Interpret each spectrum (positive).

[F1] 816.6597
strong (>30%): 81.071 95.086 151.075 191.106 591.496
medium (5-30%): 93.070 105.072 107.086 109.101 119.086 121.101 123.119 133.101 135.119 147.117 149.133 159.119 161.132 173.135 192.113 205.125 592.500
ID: Low-mass fragments fit 133.101 C10H13+, 121.101 C9H13+, 119.086 C9H11+, 109.101 C8H13+, 107.086 C8H11+, 95.086 C7H11+, 93.070 C7H9+, 81.071 C6H9+. Formula: undetermined. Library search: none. RT 7.1 min.

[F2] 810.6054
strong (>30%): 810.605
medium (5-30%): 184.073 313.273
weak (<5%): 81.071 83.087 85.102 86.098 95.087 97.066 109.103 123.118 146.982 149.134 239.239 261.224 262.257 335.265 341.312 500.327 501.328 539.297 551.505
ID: Likely formula C46H84NO8P ([M+H]+, ion C46H85NO8P+). Class: Glycerophospholipids. A better scan would help confirm this. RT 7.2 min.

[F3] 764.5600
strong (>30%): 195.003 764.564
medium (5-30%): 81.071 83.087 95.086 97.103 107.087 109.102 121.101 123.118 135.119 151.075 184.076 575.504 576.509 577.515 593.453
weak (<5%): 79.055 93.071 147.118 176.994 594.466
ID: Low-mass fragments fit 123.118 C9H15+, 121.101 C9H13+, 109.102 C8H13+, 95.086 C7H11+, 81.071 C6H9+. Formula: undetermined. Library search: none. RT 7.0 min.

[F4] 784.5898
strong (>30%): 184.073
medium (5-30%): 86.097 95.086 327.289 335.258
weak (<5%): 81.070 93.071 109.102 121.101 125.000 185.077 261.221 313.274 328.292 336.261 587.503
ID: A weak lead: PC O-36:4;O, C44H82NO8P, [M+H]+. This ion alone may not settle the call. RT 7.1 min.

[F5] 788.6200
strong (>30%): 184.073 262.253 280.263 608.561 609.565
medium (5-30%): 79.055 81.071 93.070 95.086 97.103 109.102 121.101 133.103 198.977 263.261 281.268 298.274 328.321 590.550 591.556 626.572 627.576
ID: Low-mass fragments fit 121.101 C9H13+, 109.102 C8H13+, 95.086 C7H11+, 93.070 C7H9+, 81.071 C6H9+, 79.055 C6H7+. Formula: undetermined. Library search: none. RT 7.2 min.

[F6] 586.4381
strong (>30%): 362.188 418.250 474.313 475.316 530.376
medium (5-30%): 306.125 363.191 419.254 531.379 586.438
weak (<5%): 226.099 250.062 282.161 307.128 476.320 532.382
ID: Neutral losses: C4H8 to 530.376. Assigned ions: 530.376 C32H53NO3P+, 474.313 C28H45NO3P+, 418.250 C24H37NO3P+, 362.188 C20H29NO3P+. Likely formula C36H60NO3P ([M+H]+, ion C36H61NO3P+). Class: Benzene and substituted derivatives. RT 7.2 min.
Chance of each structure for C36H60NO3P [M+H]+: CCCCN(CCCC)P(=O)(Oc1ccc(C(C)(C)C)cc1C(C)(C)C)Oc1ccc(C(C)(C)C)cc1C(C)(C)C (in silico) (0.11); CC(C)(C)c1cc(C(C)(C)C)c(OP(N)(=O)Oc2c(C(C)(C)C)cc(C(C)(C)C)cc2C(C)(C)C)c(C(C)(C)C)c1 (in silico) (0.03); other (0.86)

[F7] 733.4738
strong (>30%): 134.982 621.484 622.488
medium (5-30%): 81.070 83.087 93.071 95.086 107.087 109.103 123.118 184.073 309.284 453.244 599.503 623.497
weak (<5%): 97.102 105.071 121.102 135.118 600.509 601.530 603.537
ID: [M+Na]+ of C40H71O8P; a weak lead is CCCCCC=CCC=CCCCCCCCC(=O)OCC(COP(=O)(O)OC)OC(=O)CCCCCCCC=CCC=CCCCCC or something close to it. A better scan would help confirm this. RT 7.1 min.
Chance of each structure for C40H71O8P [M+Na]+: CCCCCC=CCC=CCCCCCCCC(=O)OCC(COP(=O)(O)OC)OC(=O)CCCCCCCC=CCC=CCCCCC (0.55); CCC=CCC=CCC=CCCCCCCCCCC(=O)OC(COC(=O)CCCCCCCC=CCCCCCC)COP(=O)(O)OC (0.03); other (0.42)

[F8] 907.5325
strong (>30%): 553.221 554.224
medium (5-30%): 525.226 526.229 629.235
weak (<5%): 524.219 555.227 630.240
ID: Main product ions: 629.235 C35H34N4NaO6+, 553.221 C33H30N4NaO3+. Tentative composition C55H72N4NaO6+. RT 6.9 min.
Chance of each structure for C55H72N4O6 [M+Na]+: Pheophytin-b, C=Cc1c(C)c2cc3nc(c4c5[nH]c(cc6nc(cc1[nH]2)C(C=O)=C6CC)c(C)c5C(=O)C4C(=O)OC)C(CCC(=O)OCC=C(C)CCCC(C)CCCC(C)CCCC(C)C)C3C (0.13); other (0.87)

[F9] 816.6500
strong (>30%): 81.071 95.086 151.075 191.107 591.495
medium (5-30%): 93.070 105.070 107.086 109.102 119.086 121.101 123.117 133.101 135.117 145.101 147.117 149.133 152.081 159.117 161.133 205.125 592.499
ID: Low-mass fragments fit 161.133 C12H17+, 121.101 C9H13+, 119.086 C9H11+, 109.102 C8H13+, 107.086 C8H11+, 95.086 C7H11+, 93.070 C7H9+, 81.071 C6H9+. Formula: undetermined. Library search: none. RT 7.0 min.

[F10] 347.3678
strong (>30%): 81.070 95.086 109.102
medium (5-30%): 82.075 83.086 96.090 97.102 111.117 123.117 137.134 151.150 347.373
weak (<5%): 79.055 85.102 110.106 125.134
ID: Fragments: 123.117 C9H15+, 109.102 C8H13+, 95.086 C7H11+, 81.070 C6H9+. Tentative composition C25H47+. RT 6.9 min.

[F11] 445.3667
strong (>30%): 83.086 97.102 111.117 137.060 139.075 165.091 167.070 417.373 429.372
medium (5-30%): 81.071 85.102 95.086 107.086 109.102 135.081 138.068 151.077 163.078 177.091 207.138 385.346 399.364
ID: Neutral losses: CO to 417.373, C2H4O2 to 385.346. The ion is C29H49O3+. A better scan would help confirm this. RT 7.1 min.

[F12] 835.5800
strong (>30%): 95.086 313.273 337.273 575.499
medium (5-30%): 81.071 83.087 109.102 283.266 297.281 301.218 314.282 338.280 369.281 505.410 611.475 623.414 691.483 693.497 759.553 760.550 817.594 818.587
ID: Low-mass fragments fit 95.086 C7H11+. Formula: undetermined. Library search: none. RT 7.2 min.

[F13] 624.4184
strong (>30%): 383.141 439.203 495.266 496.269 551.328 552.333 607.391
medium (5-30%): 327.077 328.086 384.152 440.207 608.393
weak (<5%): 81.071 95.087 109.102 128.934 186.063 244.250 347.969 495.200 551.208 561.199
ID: Fragments: 551.328 C34H48O4P+, 495.266 C30H40O4P+, 439.203 C26H32O4P+, 383.141 C22H24O4P+. Tentative composition C38H59NO4P+. RT 6.9 min.
Chance of each structure for C38H55O4P [M+NH4]+: CC(C)(C)c1ccc(OP(=O)(Oc2ccc(C(C)(C)C)cc2C(C)(C)C)Oc2ccc(C(C)(C)C)cc2C(C)(C)C)cc1 (in silico) (0.17); other (0.83)

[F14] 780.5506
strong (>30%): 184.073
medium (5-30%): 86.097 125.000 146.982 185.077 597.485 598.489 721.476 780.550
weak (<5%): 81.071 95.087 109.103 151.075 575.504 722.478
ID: Likely the lipid PC 36:5 (C44H78NO8P, [M+H]+). RT 7.0 min.

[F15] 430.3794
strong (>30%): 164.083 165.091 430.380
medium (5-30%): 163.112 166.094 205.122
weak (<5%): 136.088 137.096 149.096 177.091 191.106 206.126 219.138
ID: Formula: undetermined. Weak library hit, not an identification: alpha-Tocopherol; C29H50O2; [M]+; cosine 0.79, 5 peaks. RT 7.1 min.

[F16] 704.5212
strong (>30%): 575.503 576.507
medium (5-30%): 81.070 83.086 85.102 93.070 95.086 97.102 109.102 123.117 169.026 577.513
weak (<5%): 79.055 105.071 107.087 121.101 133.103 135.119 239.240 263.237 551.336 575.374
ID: Assigned ions: 575.503 C37H67O4+, 169.026 C4H10O5P+, 109.102 C8H13+, 95.086 C7H11+, 83.086 C6H11+, 81.070 C6H9+. Likely formula C38H71O8P ([M+NH4]+, ion C38H75NO8P+). Class: Glycerophospholipids. RT 7.0 min.
Chance of each structure for C38H71O8P [M+NH4]+: CCCCCC=CCC=CCCCCCCCC(=O)OC(COC(=O)CCCCCCCCCCCCCCC)COP(=O)(O)OC (0.30); CCCCCC=CCC=CCCCCCCCC(=O)OCC(COP(=O)(O)OC)OC(=O)CCCCCCCCCCCCCCC (in silico) (0.04); other (0.66)

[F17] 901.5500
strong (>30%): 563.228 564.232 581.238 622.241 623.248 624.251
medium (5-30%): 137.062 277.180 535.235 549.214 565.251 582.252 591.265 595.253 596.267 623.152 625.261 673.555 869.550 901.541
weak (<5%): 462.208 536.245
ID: Fragments: 596.267 C36H38NO7+, 581.238 C33H33N4O6+, 563.228 C33H31N4O5+, 549.214 C32H29N4O5+, 535.235 C32H31N4O4+, 277.180 C17H25O3+. Tentative composition C55H73N4O7+. RT 6.9 min.

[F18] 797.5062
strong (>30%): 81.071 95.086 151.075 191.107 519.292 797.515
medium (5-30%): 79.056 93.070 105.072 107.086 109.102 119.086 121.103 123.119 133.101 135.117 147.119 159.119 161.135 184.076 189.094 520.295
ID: Low-mass fragments fit 135.117 C10H15+, 133.101 C10H13+, 119.086 C9H11+, 109.102 C8H13+, 107.086 C8H11+, 95.086 C7H11+, 93.070 C7H9+. Formula: undetermined. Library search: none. RT 7.0 min.

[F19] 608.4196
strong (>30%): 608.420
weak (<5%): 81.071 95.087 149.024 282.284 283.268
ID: Tentative composition C36H60NNaO3P+. This ion alone may not settle the call. RT 7.2 min.

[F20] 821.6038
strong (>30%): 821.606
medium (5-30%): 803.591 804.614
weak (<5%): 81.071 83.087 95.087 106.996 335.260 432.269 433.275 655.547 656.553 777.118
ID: Assigned ions: 803.591 C50H79N2O6+, 655.547 C46H71O2+. Tentative composition C50H81N2O7+. RT 7.0 min.
Chance of each structure for C50H80N2O7 [M+H]+: CCC1CC2C(C#CCC3CC(O)C(OC)CC3C3OC4C(CCC5C6C(CC(O)CC6OC)CC6(CCC(C6)C2CCC2CCCCC2)C54)C3COC(C)=O)NC1N (0.34); other (0.66)

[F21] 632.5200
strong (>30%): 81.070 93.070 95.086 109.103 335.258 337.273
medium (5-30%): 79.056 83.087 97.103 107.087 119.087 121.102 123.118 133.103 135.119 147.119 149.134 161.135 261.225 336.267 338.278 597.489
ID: Low-mass fragments fit 121.102 C9H13+, 95.086 C7H11+, 93.070 C7H9+, 81.070 C6H9+. Formula: undetermined. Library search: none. RT 7.2 min.

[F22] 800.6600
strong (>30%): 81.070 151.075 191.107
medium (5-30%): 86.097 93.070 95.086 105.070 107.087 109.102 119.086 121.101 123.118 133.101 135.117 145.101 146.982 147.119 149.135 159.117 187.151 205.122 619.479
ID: Low-mass fragments fit 135.117 C10H15+, 121.101 C9H13+, 119.086 C9H11+, 109.102 C8H13+, 105.070 C8H9+, 95.086 C7H11+, 93.070 C7H9+, 81.070 C6H9+. Formula: undetermined. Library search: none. RT 7.2 min.

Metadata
Species: Zea mays
MS platform: Q-Exactive
Sample metadata: health: infected; method: Q-Exactive LC-MS/MS
Study: 3D-Maize I
